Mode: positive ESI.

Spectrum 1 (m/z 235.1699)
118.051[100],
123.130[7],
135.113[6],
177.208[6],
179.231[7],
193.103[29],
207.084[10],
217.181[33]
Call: No annotation. RT 40.7 min.

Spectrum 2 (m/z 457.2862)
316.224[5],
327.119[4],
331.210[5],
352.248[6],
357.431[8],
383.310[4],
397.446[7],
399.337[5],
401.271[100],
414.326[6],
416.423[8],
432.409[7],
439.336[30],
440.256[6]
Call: Tentative composition C28H42O3P+. A better scan would help confirm this. Some main peaks are unassigned, so the spectrum may be mixed. RT 41.3 min.

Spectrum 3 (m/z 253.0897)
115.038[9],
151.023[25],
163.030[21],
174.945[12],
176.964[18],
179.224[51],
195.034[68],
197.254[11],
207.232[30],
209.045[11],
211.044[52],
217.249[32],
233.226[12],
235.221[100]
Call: Mass differences fit C3H6 to 211.044. By mass alone: 115.038 C5H7O3+. RT 41.4 min.

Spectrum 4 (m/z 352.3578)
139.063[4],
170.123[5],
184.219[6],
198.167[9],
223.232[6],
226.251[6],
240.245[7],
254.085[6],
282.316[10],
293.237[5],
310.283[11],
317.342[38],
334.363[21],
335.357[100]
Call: The ion is C23H46NO+. A better scan would help confirm this. RT 42.0 min.

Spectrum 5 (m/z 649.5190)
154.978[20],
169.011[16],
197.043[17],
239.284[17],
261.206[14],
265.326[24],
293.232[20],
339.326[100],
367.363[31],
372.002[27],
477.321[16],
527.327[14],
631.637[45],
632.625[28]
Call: Tentative composition C43H69O4+. RT 42.3 min.

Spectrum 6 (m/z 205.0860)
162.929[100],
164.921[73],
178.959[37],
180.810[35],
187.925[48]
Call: Tentative composition C12H13O3+. RT 42.5 min.

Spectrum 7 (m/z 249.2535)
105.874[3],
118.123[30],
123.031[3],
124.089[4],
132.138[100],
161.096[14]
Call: By mass alone: 132.138 C7H18NO+, 118.123 C6H16NO+. RT 45.8 min.

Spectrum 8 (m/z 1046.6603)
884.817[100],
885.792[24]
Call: Tentative composition C52H97NNaO18+. Another ion of the same compound would help confirm this. RT 48.7 min.

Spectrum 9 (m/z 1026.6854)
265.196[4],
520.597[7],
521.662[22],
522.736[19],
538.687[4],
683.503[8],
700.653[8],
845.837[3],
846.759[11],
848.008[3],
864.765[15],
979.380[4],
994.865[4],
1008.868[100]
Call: Tentative composition C52H98NO18+. What was isolated is the M+2 isotope of that ion. RT 48.7 min.

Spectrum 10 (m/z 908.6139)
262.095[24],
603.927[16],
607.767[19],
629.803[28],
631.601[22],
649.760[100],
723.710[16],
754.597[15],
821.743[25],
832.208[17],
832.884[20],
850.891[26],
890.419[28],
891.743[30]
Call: Tentative composition C47H89NO13P+. What was isolated is the M+2 isotope of that ion. RT 50.7 min.

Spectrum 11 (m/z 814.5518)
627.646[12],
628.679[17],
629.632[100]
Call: Tentative composition C44H79NO10P+. What was isolated is the M+2 isotope of that ion. RT 50.8 min.

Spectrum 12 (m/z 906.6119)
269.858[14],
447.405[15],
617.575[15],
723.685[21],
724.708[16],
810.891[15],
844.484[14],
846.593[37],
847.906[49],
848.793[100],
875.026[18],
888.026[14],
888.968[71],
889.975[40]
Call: Tentative composition C47H89NO13P+. Another ion of the same compound would help confirm this. Some main peaks are unassigned, so the spectrum may be mixed. RT 51.7 min.

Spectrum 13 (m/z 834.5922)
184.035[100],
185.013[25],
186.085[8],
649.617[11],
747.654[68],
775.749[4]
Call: Tentative composition C48H83NO8P+. What was isolated is the M+2 isotope of that ion. RT 53.4 min.

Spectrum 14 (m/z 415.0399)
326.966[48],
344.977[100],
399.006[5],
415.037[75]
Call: Likely inorganic or metal-containing ion. Confidence 0.80. RT 55.3 min.

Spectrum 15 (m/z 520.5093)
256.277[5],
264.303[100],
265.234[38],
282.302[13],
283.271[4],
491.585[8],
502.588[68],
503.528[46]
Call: The ion is C34H66NO2+. A better scan would help confirm this. Some main peaks are unassigned, so the spectrum may be mixed. RT 55.7 min.

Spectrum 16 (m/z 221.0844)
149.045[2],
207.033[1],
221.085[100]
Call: Likely siloxane background ion. Confidence 0.95. RT 58.8 min.

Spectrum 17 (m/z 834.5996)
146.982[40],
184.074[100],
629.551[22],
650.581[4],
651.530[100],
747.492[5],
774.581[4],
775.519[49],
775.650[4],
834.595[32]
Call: Tentative composition C46H86NNaO8P+. Likely class: Glycerophospholipids. Confidence 0.59. RT 60.3 min.
Peaks: 834.595 C46H86NNaO8P+ precursor; 747.492 C41H73NaO8P+ (C5H13N lost); 146.982 C2H5NaO4P+

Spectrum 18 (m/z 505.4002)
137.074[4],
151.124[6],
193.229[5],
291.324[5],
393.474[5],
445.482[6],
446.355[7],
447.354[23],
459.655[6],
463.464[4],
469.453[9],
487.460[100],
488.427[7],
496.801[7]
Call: Tentative composition C30H53N2O4+. A better scan would help confirm this. Some main peaks are unassigned, so the spectrum may be mixed. RT 62.0 min.

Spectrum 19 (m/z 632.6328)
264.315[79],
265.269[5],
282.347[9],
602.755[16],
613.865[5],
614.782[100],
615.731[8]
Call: The ion is C42H82NO2+. A better scan would help confirm this. Some main peaks are unassigned, so the spectrum may be mixed. RT 62.5 min.

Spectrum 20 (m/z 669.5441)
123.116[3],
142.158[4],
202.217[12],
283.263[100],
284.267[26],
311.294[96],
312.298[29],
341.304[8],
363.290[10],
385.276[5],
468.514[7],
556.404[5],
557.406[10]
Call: Tentative composition C38H73N2O7+. Confidence 0.66. RT 62.7 min.
Peaks: 468.514 C31H66NO+; 363.290 C23H39O3+; 341.304 C21H41O3+; 311.294 C20H39O2+; 283.263 C18H35O2+; 202.217 C12H28NO+; 142.158 C9H20N+
Chance of each structure for C38H72N2O7 [M+H]+: CC(C)CCCCCCCCCCCC(=O)OC(CCCCCCCCCCCC(C)C)CC(=O)NCC(=O)NC(C(=O)O)C(C)O: 0.28; none of these: 0.72

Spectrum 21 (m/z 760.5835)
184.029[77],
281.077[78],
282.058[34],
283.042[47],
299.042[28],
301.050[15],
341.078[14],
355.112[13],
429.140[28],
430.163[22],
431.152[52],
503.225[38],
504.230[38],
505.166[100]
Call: Tentative composition C42H83NO8P+. RT 63.3 min.

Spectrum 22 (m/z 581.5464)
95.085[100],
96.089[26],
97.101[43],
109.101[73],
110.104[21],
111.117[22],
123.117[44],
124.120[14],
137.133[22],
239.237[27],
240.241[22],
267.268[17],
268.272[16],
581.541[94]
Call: By mass alone: 137.133 C10H17+, 123.117 C9H15+, 111.117 C8H15+, 109.101 C8H13+, 97.101 C7H13+, 95.085 C7H11+. RT 63.5 min.

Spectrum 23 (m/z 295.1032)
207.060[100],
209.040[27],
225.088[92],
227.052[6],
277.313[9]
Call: Likely siloxane background ion. A better scan would help confirm this. Confidence 0.93. RT 63.9 min.

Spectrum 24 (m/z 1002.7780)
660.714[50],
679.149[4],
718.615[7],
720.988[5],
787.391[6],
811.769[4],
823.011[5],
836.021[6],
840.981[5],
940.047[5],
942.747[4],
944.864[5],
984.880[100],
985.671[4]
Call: Tentative composition C56H108NO13+. A better scan would help confirm this. Some main peaks are unassigned, so the spectrum may be mixed. RT 64.4 min.

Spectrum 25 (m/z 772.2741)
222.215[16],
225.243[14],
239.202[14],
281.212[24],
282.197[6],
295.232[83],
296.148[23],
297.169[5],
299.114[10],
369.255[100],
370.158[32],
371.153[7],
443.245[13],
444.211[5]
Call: Likely siloxane background ion. A better scan would help confirm this. Confidence 0.93. RT 65.2 min.

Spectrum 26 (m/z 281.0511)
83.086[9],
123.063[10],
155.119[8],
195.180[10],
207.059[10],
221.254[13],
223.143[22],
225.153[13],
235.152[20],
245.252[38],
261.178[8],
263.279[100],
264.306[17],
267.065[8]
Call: Not annotated. RT 65.4 min.

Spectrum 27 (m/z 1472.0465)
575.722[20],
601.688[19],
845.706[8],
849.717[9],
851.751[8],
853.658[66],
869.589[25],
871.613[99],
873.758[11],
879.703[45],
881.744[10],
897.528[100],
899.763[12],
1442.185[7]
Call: Tentative composition C81H150NO17P2+. What was isolated is the M+1 isotope of that ion. RT 66.1 min.

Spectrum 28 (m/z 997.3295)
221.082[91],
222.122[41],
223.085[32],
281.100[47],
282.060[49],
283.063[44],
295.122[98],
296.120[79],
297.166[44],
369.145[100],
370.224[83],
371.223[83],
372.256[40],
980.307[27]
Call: Likely siloxane background ion. A better scan would help confirm this. Confidence 0.93. RT 68.2 min.

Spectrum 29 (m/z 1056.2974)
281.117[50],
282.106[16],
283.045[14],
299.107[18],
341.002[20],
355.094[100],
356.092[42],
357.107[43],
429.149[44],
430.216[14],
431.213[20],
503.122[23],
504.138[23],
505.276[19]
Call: Likely siloxane background ion. A better scan would help confirm this. Confidence 0.93. RT 68.3 min.

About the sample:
Organism or sample type: Homo sapiens
Acquired on: LTQ Orbitrap Velos
Sample metadata: time: 24 h; method: lipidomics LC-MS/MS, positive mode, HSS T3, LTQ Orbitrap Velos; treatment: icMERS-CoV infection; material: primary lung fibroblasts
Data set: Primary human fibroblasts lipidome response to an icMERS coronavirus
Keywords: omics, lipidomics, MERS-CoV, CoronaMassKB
